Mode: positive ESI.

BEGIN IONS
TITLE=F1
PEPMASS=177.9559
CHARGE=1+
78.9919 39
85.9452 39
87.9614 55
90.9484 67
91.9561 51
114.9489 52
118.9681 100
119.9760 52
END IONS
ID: Likely inorganic or metal-containing ion. Confidence 0.65. Elutes at 833 s.

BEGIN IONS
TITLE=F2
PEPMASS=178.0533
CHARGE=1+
84.0452 100 C4H6NO+ (loss of C2H6O2S)
84.9601 1
87.0271 8 C4H7S+ (loss of C2H5NO3)
102.0559 10 C4H8NO2+ (loss of C2H4OS)
104.0531 24 C4H10NS+ (loss of C2H2O3)
130.0501 20 C5H8NO3+ (loss of CH4S)
133.0320 11 C5H9O2S+ (loss of CH3NO)
END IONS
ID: Tentatively N-formyl-l-methionine, CSCCC(NC=O)C(=O)O or a related isomer (C6H11NO3S, [M+H]+). Likely class: Carboxylic acids and derivatives. Confidence 0.55. Elutes at 310 s.
Candidates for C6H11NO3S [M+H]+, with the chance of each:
- N-formyl-l-methionine, CSCCC(NC=O)C(=O)O, p=0.48
- none of these, p=0.52

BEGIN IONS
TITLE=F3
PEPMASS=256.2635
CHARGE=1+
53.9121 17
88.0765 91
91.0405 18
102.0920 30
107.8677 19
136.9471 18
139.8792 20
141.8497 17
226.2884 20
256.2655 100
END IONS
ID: C16H34NO+; most likely C16H33NO as [M+H]+. No structure assigned. Elutes at 693 s.

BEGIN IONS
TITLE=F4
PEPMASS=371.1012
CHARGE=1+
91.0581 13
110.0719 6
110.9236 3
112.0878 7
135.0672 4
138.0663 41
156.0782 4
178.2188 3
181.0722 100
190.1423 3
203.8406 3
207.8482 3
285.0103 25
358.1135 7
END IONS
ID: Likely siloxane background ion. A better scan would help confirm this. Confidence 0.93. Elutes at 304 s.

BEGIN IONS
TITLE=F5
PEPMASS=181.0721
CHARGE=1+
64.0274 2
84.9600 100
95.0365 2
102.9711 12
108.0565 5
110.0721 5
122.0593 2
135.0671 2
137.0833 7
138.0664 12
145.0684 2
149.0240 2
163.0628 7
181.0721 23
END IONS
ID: Ion formula C7H9N4O2+; adduct and structure open. Some main peaks are unassigned, so the spectrum may be mixed. Elutes at 435 s.

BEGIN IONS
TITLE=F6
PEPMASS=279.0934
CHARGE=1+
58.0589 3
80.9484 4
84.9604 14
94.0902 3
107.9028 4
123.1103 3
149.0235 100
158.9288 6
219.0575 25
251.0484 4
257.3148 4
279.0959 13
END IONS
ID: Ion formula C18H16OP+; adduct and structure open. Some main peaks are unassigned, so the spectrum may be mixed. Elutes at 729 s.

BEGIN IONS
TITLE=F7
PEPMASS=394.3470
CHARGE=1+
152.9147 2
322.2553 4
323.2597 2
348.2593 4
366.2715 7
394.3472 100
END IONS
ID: Ion formula probably C28H44N+. A better scan would help confirm this. Elutes at 674 s.

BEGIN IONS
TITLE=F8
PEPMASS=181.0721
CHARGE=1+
84.9600 41
96.0565 7 C4H6N3+ (loss of C3H3NO2)
102.9711 22
108.0559 42 C5H6N3+ (loss of C2H3NO2)
110.0722 40 C5H8N3+ (loss of C2HNO2)
120.9775 5
120.9818 16
122.0597 19
135.0669 33 C6H7N4+ (loss of CH2O2)
137.0824 28 C6H9N4+ (loss of CO2)
138.0664 55 C6H8N3O+ (loss of HNCO)
163.0629 19 C7H7N4O+ (loss of H2O)
167.0565 7 C6H7N4O2+ (loss of CH2)
181.0723 100 C7H9N4O2+ precursor
END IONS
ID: Tentatively Theobromine, Cn1cnc2c1c(=O)[nH]c(=O)n2C (C7H8N4O2, [M+H]+). Likely class: Imidazopyrimidines. Confidence 0.57. Elutes at 335 s.
Candidates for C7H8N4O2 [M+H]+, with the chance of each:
- Theobromine, Cn1cnc2c1c(=O)[nH]c(=O)n2C, p=0.57
- none of these, p=0.43

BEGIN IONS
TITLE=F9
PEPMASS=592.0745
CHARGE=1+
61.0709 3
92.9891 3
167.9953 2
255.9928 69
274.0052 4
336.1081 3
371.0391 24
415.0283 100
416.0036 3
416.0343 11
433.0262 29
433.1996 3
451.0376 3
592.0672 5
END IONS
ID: Tentative formulas, best first: C23H25NNaO12P2+, score 0.09. Elutes at 313 s.

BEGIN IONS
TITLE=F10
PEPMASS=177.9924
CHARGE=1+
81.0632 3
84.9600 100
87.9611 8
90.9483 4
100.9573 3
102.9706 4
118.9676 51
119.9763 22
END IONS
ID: Likely inorganic or metal-containing ion. Confidence 0.80. Elutes at 723 s.

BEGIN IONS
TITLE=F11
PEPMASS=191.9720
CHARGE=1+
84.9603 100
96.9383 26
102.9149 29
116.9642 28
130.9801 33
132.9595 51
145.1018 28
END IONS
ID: Likely inorganic or metal-containing ion. Confidence 0.80. Elutes at 547 s.

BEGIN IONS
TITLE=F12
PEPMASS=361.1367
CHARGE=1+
51.9391 5
145.8929 6
181.0722 100 C7H9N4O2+ (loss of C7H8N4O2)
342.2809 6
END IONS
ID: Ion formula probably C14H17N8O4+. Confidence 0.72. Elutes at 305 s.

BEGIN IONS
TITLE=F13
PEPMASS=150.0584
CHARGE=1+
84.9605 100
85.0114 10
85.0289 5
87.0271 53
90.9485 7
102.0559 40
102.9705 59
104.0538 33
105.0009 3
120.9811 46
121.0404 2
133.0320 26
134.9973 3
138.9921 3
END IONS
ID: Ion formula C5H12NO2S+; adduct and structure open. Some main peaks are unassigned, so the spectrum may be mixed. Elutes at 314 s.

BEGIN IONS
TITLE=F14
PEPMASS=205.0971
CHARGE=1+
78.9379 15
78.9413 15
118.0659 63 C8H8N+ (loss of C3H5NO2)
146.0612 100 C9H8NO+ (loss of C2H5NO)
END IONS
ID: C11H13N2O2+; most likely C11H12N2O2 as [M+H]+. No structure assigned. Confidence 0.74. Elutes at 329 s.
Candidates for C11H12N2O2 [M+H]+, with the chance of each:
- 3-amino-3-(1H-indol-3-yl)propanoic acid, NC(CC(=O)O)c1c[nH]c2ccccc12, p=0.11
- none of these, p=0.89

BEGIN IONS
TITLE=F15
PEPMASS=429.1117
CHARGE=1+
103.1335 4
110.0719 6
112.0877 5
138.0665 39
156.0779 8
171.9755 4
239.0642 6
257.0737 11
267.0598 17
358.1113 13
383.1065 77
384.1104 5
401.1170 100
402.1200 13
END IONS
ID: Precursor loses CO to 401.1170, CH2O2 to 383.1065, C6H10O5 to 267.0598. Low-mass fragments fit 138.0665 C6H8N3O+, 110.0719 C5H8N3+. Elutes at 306 s.

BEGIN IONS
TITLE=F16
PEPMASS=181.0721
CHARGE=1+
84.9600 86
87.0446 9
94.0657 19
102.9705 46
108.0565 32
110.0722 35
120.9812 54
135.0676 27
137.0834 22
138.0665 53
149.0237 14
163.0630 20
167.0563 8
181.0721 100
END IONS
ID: Ion formula C7H9N4O2+; adduct and structure open. Elutes at 377 s.

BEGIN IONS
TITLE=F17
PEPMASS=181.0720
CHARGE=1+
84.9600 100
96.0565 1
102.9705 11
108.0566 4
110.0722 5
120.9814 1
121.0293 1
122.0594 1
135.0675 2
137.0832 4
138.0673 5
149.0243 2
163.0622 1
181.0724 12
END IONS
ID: Ion formula C7H9N4O2+; adduct and structure open. Some main peaks are unassigned, so the spectrum may be mixed. Elutes at 462 s.

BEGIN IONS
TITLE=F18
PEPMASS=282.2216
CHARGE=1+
134.0967 39 C9H12N+ (loss of C11H16)
152.1450 5
175.8051 5
211.1370 10 C15H17N+•
274.0579 5
282.2219 100 C20H28N+ precursor
END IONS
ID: C20H28N+; most likely C20H27N as [M+H]+. No structure assigned. Likely class: Benzene and substituted derivatives. Confidence 0.88. Elutes at 752 s.

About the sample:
Acquired on: Thermo Fusion
Material: metabolite standards
Run type: standard
Study: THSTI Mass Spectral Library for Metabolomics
